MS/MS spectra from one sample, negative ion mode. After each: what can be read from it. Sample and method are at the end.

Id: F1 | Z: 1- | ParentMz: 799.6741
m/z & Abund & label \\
78.958 & 14 &  \\
168.043 & 40 & C4H11NO4P- \\
220.160 & 1 &  \\
253.217 & 1 &  \\
281.249 & 2 & C18H33O2- \\
301.949 & 2 &  \\
693.939 & 1 &  \\
799.673 & 100 & C46H92N2O6P- precursor \\
Call: Ion C46H92N2O6P-, likely [M-H]- of C46H93N2O6P; structure open. (p = 0.72). It comes off at 853 s. CE 25.

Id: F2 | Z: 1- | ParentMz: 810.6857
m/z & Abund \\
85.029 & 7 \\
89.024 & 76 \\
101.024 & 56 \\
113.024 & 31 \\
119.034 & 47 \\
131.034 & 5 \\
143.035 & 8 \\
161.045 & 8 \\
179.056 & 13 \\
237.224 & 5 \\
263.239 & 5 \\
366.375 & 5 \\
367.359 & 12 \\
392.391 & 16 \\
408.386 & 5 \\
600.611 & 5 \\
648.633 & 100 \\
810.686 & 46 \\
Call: [M-H]- of HexCer 42:1;O2, C48H93NO8. It comes off at 854 s. CE 25.

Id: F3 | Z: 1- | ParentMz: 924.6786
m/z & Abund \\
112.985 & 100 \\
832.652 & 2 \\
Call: The ion is C50H93F3NO10-. This ion alone may not settle the call. It comes off at 855 s. CE 25.

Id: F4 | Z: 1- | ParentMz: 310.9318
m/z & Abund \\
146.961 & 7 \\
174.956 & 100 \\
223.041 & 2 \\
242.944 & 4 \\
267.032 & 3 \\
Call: Likely inorganic or metal-containing ion. (p = 0.80). It comes off at 855 s. CE 25.

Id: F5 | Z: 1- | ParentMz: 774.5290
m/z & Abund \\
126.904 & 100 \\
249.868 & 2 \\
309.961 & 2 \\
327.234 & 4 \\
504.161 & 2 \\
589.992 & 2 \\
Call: Tentative composition C41H77NO10P-. This scan alone may not settle the call. Much of the strong signal is not assigned to this ion. It comes off at 856 s. CE 25.

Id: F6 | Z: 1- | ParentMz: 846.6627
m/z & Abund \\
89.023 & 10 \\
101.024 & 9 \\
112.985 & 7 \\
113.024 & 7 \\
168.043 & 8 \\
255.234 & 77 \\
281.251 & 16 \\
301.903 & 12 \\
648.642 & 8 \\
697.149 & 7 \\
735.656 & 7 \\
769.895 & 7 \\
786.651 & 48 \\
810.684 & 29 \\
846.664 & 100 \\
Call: Tentative composition C47H93NO9P-. This scan alone may not settle the call. It comes off at 857 s. CE 25.

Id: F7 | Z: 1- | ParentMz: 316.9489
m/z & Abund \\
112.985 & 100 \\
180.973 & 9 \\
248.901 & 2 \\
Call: Likely inorganic or metal-containing ion. (p = 0.80). It comes off at 857 s. CE 25.

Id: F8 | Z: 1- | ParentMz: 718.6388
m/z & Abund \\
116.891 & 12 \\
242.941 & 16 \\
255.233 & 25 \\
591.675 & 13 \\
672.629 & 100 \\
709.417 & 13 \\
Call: Tentative composition C45H84NO5-. It comes off at 857 s. CE 25.

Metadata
Source: Homo sapiens
Instrument: ABI Sciex 6600 TripleTOF
Run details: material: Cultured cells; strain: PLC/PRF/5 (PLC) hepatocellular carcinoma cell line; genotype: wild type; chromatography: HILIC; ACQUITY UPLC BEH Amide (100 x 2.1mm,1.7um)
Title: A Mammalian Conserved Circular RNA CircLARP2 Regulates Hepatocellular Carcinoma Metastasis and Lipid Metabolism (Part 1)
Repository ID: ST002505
